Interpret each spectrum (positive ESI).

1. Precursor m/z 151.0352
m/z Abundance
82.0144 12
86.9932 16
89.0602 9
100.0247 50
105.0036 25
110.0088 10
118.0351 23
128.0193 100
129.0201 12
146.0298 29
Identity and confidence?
Reads as magnesium adduct ion (MgC5H7N2O2+). tR 20.4 min.

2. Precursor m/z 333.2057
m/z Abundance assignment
107.0859 30 C8H11+
109.1016 12 C8H13+
125.0960 25 C8H13O+
153.0909 49 C9H13O2+
193.1223 13 C12H17O2+
207.1013 95 C12H15O3+
263.1632 31
275.1635 100 C17H23O3+ (loss of C3H6O)
276.1663 19
315.2311 12
Identity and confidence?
[M+H]+ of C20H28O4; a weak lead is Cannabichromanon, CCCCCc1cc(O)c2c(c1)OC(C)(C)C(CCC(C)=O)C2=O or something close to it. Class: Benzopyrans. tR 20.5 min.
Candidates for C20H28O4 [M+H]+, with the chance of each: 0.47 Cannabichromanon, CCCCCc1cc(O)c2c(c1)OC(C)(C)C(CCC(C)=O)C2=O | 0.53 none of these

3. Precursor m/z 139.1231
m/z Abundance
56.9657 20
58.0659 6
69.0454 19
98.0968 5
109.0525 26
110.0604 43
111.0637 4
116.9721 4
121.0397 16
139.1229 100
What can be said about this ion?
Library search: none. No confident formula. Small ions: 98.0968 C6H12N+. tR 20.5 min.

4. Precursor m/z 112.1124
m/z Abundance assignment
58.0660 100 C3H8N+ (loss of C4H6)
112.1123 37 precursor
Which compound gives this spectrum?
Best ion formula, uncertain: C7H14N+. This spectrum alone may not be enough to confirm it. tR 20.5 min.
Candidates for C7H14N [M]+, with the chance of each: 0.22 1,1-dimethyl-3,6-dihydro-2H-pyridin-1-ium, C[N+]1(C)CC=CCC1 | 0.78 none of these

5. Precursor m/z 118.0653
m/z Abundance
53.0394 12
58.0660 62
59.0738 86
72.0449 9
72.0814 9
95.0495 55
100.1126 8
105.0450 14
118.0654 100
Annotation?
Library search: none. No confident formula. tR 20.5 min.

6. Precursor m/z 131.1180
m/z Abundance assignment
57.0708 66 C4H9+ (loss of C2H6N2O)
58.0659 18 C3H8N+ (loss of C3H7NO)
72.0816 23 C4H10N+ (loss of C2H5NO)
74.0970 11 C4H12N+ (loss of C2H3NO)
75.0559 5 C2H7N2O+ (loss of C4H8)
85.1017 100
86.1050 11
103.0868 12 C4H11N2O+ (loss of C2H4)
131.1181 30 precursor
Which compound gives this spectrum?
Likely formula C6H14N2O ([M+H]+, ion C6H15N2O+). tR 20.5 min.
Candidates for C6H14N2O [M+H]+, with the chance of each: 0.31 N-butyl-N-ethylnitrous amide, CCCCN(CC)N=O | 0.69 none of these

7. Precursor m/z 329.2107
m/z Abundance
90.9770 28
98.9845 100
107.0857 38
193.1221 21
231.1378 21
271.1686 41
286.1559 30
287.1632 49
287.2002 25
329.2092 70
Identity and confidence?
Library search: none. No confident formula. Mass differences fit C2H2O to 287.2002, C3H6 to 287.1632. Small ions: 107.0857 C8H11+. tR 20.6 min.

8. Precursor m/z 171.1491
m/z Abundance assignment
58.0660 23 C3H8N+
67.0550 55 C5H7+
74.0607 87 C3H8NO+ (loss of C6H11N)
83.0861 23 C6H11+ (loss of C3H8N2O)
89.0715 25 C3H9N2O+ (loss of C6H10)
99.0808 33 C6H11O+ (loss of C3H8N2)
100.1124 74 C6H14N+ (loss of C3H5NO)
109.1014 100 C8H13+ (loss of CH6N2O)
126.0914 35 C7H12NO+ (loss of C2H7N)
171.1490 77 precursor
Which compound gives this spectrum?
Likely formula C9H18N2O ([M+H]+, ion C9H19N2O+). tR 20.6 min.

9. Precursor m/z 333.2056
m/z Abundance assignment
107.0859 26 C8H11+
109.1013 11 C8H13+
125.0962 17 C8H13O+
153.0910 46 C9H13O2+
207.1014 81 C12H15O3+
208.1035 11
263.1637 24 C16H23O3+ (loss of C4H6O)
275.1639 100 C17H23O3+ (loss of C3H6O)
276.1674 19
315.2320 13
Best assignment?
[M+H]+ of C20H28O4; a weak lead is Cannabichromanon, CCCCCc1cc(O)c2c(c1)OC(C)(C)C(CCC(C)=O)C2=O or something close to it. tR 20.6 min.
Candidates for C20H28O4 [M+H]+, with the chance of each: 0.47 Cannabichromanon, CCCCCc1cc(O)c2c(c1)OC(C)(C)C(CCC(C)=O)C2=O | 0.53 none of these

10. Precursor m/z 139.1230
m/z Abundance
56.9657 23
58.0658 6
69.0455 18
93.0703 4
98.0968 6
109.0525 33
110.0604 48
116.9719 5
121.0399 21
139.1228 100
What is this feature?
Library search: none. No confident formula. Small ions: 98.0968 C6H12N+, 93.0703 C7H9+. tR 20.6 min.

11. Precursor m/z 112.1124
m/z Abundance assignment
58.0660 100 C3H8N+ (loss of C4H6)
112.1123 37 precursor
What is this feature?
Best ion formula, uncertain: C7H14N+. This spectrum alone may not be enough to confirm it. tR 20.6 min.
Candidates for C7H14N [M]+, with the chance of each: 0.22 1,1-dimethyl-3,6-dihydro-2H-pyridin-1-ium, C[N+]1(C)CC=CCC1 | 0.78 none of these

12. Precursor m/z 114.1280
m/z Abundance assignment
53.0030 10
55.0551 10 C4H7+ (loss of C3H9N)
56.0583 14
59.0499 12
70.0659 67 C4H8N+ (loss of C3H8)
70.0740 10
71.0863 100 C5H11+ (loss of C2H5N)
72.0450 18
74.0970 12 C4H12N+ (loss of C3H4)
98.0968 16 C6H12N+ (loss of CH4)
Which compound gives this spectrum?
Best ion formula, uncertain: C7H16N+. tR 20.6 min.

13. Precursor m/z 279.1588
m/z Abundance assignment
57.0708 13 C4H9+
69.0706 6 C5H9+
80.9482 6
81.0704 7 C6H9+
83.0860 5 C6H11+
95.0861 7 C7H11+
109.1013 5 C8H13+
149.0232 100 C8H5O3+
150.0266 8
219.0563 8
Best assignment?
Likely formula C16H22O4 ([M+H]+, ion C16H23O4+). Class: Benzene and substituted derivatives. tR 20.7 min.
Candidates for C16H22O4 [M+H]+, with the chance of each: 0.30 Dibutyl phthalate, CCCCOC(=O)c1ccccc1C(=O)OCCCC | 0.08 Diisobutyl phthalate, CC(C)COC(=O)c1ccccc1C(=O)OCC(C)C | 0.62 none of these

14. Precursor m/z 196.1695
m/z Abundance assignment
55.0550 63 C4H7+
68.9005 48
69.0708 61 C5H9+
74.0966 44 C4H12N+
81.0705 64 C6H9+
83.0861 86 C6H11+
97.1013 59 C7H13+ (loss of C5H9NO)
111.1179 55
125.0029 100
146.0017 54
Best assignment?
Best ion formula, uncertain: C12H22NO+. tR 20.7 min.
Candidates for C12H21NO [M+H]+, with the chance of each: 0.07 Cornifronin A, CCCCC(C)C=C(C)C=CC(N)=O | 0.03 CCC(C)C=C(C)CCC=CC(N)=O (in silico) | 0.90 none of these

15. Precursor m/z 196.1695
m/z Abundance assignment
67.0549 1 C5H7+
81.0703 1 C6H9+
84.0448 1 C4H6NO+
95.0859 1 C7H11+
174.1444 1
196.1695 100 precursor
Annotation?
Likely formula C12H21NO ([M+H]+, ion C12H22NO+). tR 20.7 min.
Candidates for C12H21NO [M+H]+, with the chance of each: 0.28 Calyxamine B, CC(=O)C=C1CC(C)(C)NC(C)(C)C1 | 0.10 N-[2-(4-methylcyclohex-3-en-1-yl)propan-2-yl]acetamide, CC(=O)NC(C)(C)C1CC=C(C)CC1 | 0.62 none of these

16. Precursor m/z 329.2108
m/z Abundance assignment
98.9845 100
107.0858 48 C8H11+
109.1014 28 C8H13+
193.1220 31 C12H17O2+
231.1375 40 C15H19O2+ (loss of C6H10O)
271.1686 57 C18H23O2+ (loss of C3H6O)
286.1563 38 C18H22O3+•
287.1631 74
311.2008 31 C21H27O2+ (loss of H2O)
329.2098 95 precursor
What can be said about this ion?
Likely formula C21H28O3 ([M+H]+, ion C21H29O3+). tR 20.7 min.
Candidates for C21H28O3 [M+H]+, with the chance of each: 0.08 CCCCCc1cc(O)c2c(c1)OC(C)(C)C1=C2C(=O)C(C)CC1 | 0.08 CCCCCc1cc(O)c2c(c1)OC(C)(C)C1=C2CC(C)CC1=O | 0.84 none of these

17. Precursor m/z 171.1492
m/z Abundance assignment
58.0660 23 C3H8N+
67.0550 49 C5H7+
74.0607 82 C3H8NO+ (loss of C6H11N)
83.0861 21 C6H11+ (loss of C3H8N2O)
89.0714 23 C3H9N2O+ (loss of C6H10)
99.0809 31 C6H11O+ (loss of C3H8N2)
100.1124 82 C6H14N+ (loss of C3H5NO)
109.1014 100 C8H13+ (loss of CH6N2O)
126.0915 34 C7H12NO+ (loss of C2H7N)
171.1490 63 precursor
What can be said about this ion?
Likely formula C9H18N2O ([M+H]+, ion C9H19N2O+). tR 20.7 min.

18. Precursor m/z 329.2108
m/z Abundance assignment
80.9485 26
98.9845 36
107.0859 80 C8H11+
109.1014 100 C8H13+
151.1115 31 C10H15O+
193.1219 65 C12H17O2+
205.1225 91 C13H17O2+
231.1383 23 C15H19O2+ (loss of C6H10O)
271.1685 25 C18H23O2+ (loss of C3H6O)
313.2155 38
Annotation?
Likely formula C21H28O3 ([M+H]+, ion C21H29O3+). tR 20.8 min.

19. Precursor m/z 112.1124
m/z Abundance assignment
58.0660 100 C3H8N+ (loss of C4H6)
112.1123 35 precursor
Which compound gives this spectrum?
Best ion formula, uncertain: C7H14N+. This spectrum alone may not be enough to confirm it. tR 20.8 min.
Candidates for C7H14N [M]+, with the chance of each: 0.26 1,1-dimethyl-3,6-dihydro-2H-pyridin-1-ium, C[N+]1(C)CC=CCC1 | 0.74 none of these

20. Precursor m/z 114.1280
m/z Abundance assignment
53.0031 16
55.0549 13 C4H7+ (loss of C3H9N)
57.0705 9 C4H9+ (loss of C3H7N)
70.0659 97 C4H8N+ (loss of C3H8)
70.0738 16
71.0862 100 C5H11+ (loss of C2H5N)
72.0452 9
72.0895 9
74.0971 11 C4H12N+ (loss of C3H4)
98.0968 35 C6H12N+ (loss of CH4)
What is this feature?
Best ion formula, uncertain: C7H16N+. tR 20.8 min.

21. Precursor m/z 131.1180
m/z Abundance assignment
57.0708 66 C4H9+ (loss of C2H6N2O)
58.0659 19 C3H8N+ (loss of C3H7NO)
72.0815 19 C4H10N+ (loss of C2H5NO)
74.0971 6 C4H12N+ (loss of C2H3NO)
75.0560 5 C2H7N2O+ (loss of C4H8)
85.1017 100
86.1050 9
103.0869 17 C4H11N2O+ (loss of C2H4)
131.1177 28 precursor
Identity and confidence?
Likely formula C6H14N2O ([M+H]+, ion C6H15N2O+). tR 20.8 min.
Candidates for C6H14N2O [M+H]+, with the chance of each: 0.31 N-butyl-N-ethylnitrous amide, CCCCN(CC)N=O | 0.69 none of these

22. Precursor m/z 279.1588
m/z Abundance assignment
57.0708 15 C4H9+
69.0706 4 C5H9+
80.9485 8
81.0703 7 C6H9+
83.0859 4 C6H11+
95.0859 7 C7H11+
109.1014 4 C8H13+
149.0233 100 C8H5O3+
150.0266 9
219.0564 10
What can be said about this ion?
Likely formula C16H22O4 ([M+H]+, ion C16H23O4+). Class: Benzene and substituted derivatives. tR 20.9 min.
Candidates for C16H22O4 [M+H]+, with the chance of each: 0.30 Dibutyl phthalate, CCCCOC(=O)c1ccccc1C(=O)OCCCC | 0.08 Diisobutyl phthalate, CC(C)COC(=O)c1ccccc1C(=O)OCC(C)C | 0.62 none of these

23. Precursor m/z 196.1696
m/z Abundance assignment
69.0705 1 C5H9+
81.0703 1 C6H9+
84.0446 1 C4H6NO+
178.1580 1
196.1694 100 precursor
Which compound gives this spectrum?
Likely formula C12H21NO ([M+H]+, ion C12H22NO+). tR 20.9 min.
Candidates, with the chance of each: 0.10 12-aminododec-4-enoic acid, NCCCCCCCC=CCCC(=O)O as [M+H-H2O]+ | 0.04 2-ethenyl-6-hexyl-5,6-dihydro-4H-1,3-oxazine, C=CC1=NCCC(CCCCCC)O1 as [M+H]+ | 0.86 none of these

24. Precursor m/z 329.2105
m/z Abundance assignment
90.9772 29
98.9845 100
107.0859 45 C8H11+
193.1227 34 C12H17O2+
271.1692 52 C18H23O2+ (loss of C3H6O)
286.1572 41 C18H22O3+•
287.1634 54 C18H23O3+ (loss of C3H6)
287.1978 21
311.2000 41 C21H27O2+ (loss of H2O)
329.2112 87 precursor
What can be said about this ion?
Likely formula C21H28O3 ([M+H]+, ion C21H29O3+). Class: Benzopyrans. tR 20.9 min.
Candidates for C21H28O3 [M+H]+, with the chance of each: 0.08 CCCCCc1cc(O)c2c(c1)OC(C)(C)C1=C2C(=O)C(C)CC1 | 0.08 CCCCCc1cc(O)c2c(c1)OC(C)(C)C1=C2CC(C)CC1=O | 0.84 none of these

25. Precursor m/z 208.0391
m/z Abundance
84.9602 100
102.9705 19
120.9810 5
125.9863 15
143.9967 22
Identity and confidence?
Reads as calcium adduct ion (CaC7H10N3O2+). tR 20.9 min.

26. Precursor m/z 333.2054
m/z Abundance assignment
107.0860 28 C8H11+
109.1014 14 C8H13+
125.0963 18 C8H13O+
153.0909 47 C9H13O2+
207.1014 98 C12H15O3+
208.1047 10
263.1634 22 C16H23O3+ (loss of C4H6O)
275.1637 100 C17H23O3+ (loss of C3H6O)
276.1671 21
315.2319 18
Best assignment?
[M+H]+ of C20H28O4; a weak lead is Cannabichromanon, CCCCCc1cc(O)c2c(c1)OC(C)(C)C(CCC(C)=O)C2=O or something close to it. tR 20.9 min.
Candidates for C20H28O4 [M+H]+, with the chance of each: 0.47 Cannabichromanon, CCCCCc1cc(O)c2c(c1)OC(C)(C)C(CCC(C)=O)C2=O | 0.53 none of these

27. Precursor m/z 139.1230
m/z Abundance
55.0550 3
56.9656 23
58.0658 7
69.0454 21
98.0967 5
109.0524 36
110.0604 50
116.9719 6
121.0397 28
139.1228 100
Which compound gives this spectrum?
Best ion formula, uncertain: C8H15N2+. This spectrum alone may not be enough to confirm it. tR 20.9 min.

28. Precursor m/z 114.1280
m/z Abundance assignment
53.0030 11
55.0550 15 C4H7+ (loss of C3H9N)
58.0660 11 C3H8N+ (loss of C4H8)
59.0500 8
70.0658 71 C4H8N+ (loss of C3H8)
70.0739 14
71.0861 100 C5H11+ (loss of C2H5N)
72.0448 9
74.0970 12 C4H12N+ (loss of C3H4)
98.0967 28 C6H12N+ (loss of CH4)
What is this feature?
Best ion formula, uncertain: C7H16N+. tR 21.0 min.

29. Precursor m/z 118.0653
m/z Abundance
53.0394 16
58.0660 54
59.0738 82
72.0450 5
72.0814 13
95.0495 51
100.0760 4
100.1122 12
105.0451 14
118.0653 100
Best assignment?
Best ion formula, uncertain: C8H8N+. This spectrum alone may not be enough to confirm it. tR 21.0 min.

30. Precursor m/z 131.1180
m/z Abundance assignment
57.0708 67 C4H9+ (loss of C2H6N2O)
58.0660 22 C3H8N+ (loss of C3H7NO)
72.0815 22 C4H10N+ (loss of C2H5NO)
74.0970 12 C4H12N+ (loss of C2H3NO)
85.1017 100
86.0968 6 C5H12N+ (loss of CH3NO)
86.1049 6
103.0868 18 C4H11N2O+ (loss of C2H4)
131.1181 27 precursor
What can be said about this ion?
Likely formula C6H14N2O ([M+H]+, ion C6H15N2O+). tR 21.0 min.
Candidates for C6H14N2O [M+H]+, with the chance of each: 0.31 N-butyl-N-ethylnitrous amide, CCCCN(CC)N=O | 0.69 none of these

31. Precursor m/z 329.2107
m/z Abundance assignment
90.9770 22
98.9845 100
107.0859 30 C8H11+
193.1228 20 C12H17O2+
217.1222 20 C14H17O2+
271.1691 31 C18H23O2+ (loss of C3H6O)
286.1565 28 C18H22O3+•
287.1634 43 C18H23O3+ (loss of C3H6)
311.1996 31
329.2118 67 precursor
Identity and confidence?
Likely formula C21H28O3 ([M+H]+, ion C21H29O3+). tR 21.0 min.
Candidates for C21H28O3 [M+H]+, with the chance of each: 0.08 CCCCCc1cc(O)c2c(c1)OC(C)(C)C1=C2C(=O)C(C)CC1 | 0.08 CCCCCc1cc(O)c2c(c1)OC(C)(C)C1=C2CC(C)CC1=O | 0.84 none of these

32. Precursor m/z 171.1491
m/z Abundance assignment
58.0660 24 C3H8N+
67.0550 45 C5H7+
74.0607 82 C3H8NO+ (loss of C6H11N)
83.0862 21 C6H11+ (loss of C3H8N2O)
89.0714 24 C3H9N2O+ (loss of C6H10)
99.0808 32 C6H11O+ (loss of C3H8N2)
100.1125 75 C6H14N+ (loss of C3H5NO)
109.1014 100 C8H13+ (loss of CH6N2O)
126.0914 35 C7H12NO+ (loss of C2H7N)
171.1490 70 precursor
Best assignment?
Likely formula C9H18N2O ([M+H]+, ion C9H19N2O+). tR 21.1 min.

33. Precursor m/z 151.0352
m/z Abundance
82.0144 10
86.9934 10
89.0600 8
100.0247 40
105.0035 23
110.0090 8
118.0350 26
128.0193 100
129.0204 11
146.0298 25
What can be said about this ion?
Reads as magnesium adduct ion (MgC5H7N2O2+). tR 21.1 min.

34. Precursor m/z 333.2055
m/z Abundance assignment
107.0859 26 C8H11+
125.0962 20 C8H13O+
153.0909 49 C9H13O2+
193.1226 10 C12H17O2+
207.1013 82 C12H15O3+
208.1048 9
263.1641 28 C16H23O3+ (loss of C4H6O)
275.1636 100 C17H23O3+ (loss of C3H6O)
276.1671 17
315.2318 16
What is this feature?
[M+H]+ of C20H28O4; a weak lead is Cannabichromanon, CCCCCc1cc(O)c2c(c1)OC(C)(C)C(CCC(C)=O)C2=O or something close to it. tR 21.1 min.
Candidates for C20H28O4 [M+H]+, with the chance of each: 0.47 Cannabichromanon, CCCCCc1cc(O)c2c(c1)OC(C)(C)C(CCC(C)=O)C2=O | 0.53 none of these

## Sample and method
Source given for the study: Water
Study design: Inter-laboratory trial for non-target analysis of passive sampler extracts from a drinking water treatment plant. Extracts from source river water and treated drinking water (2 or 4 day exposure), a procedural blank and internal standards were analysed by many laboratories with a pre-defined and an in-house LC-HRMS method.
Material: river water passive sampler extract
Method: in-house method, reversed-phase LC-HRMS
Accession: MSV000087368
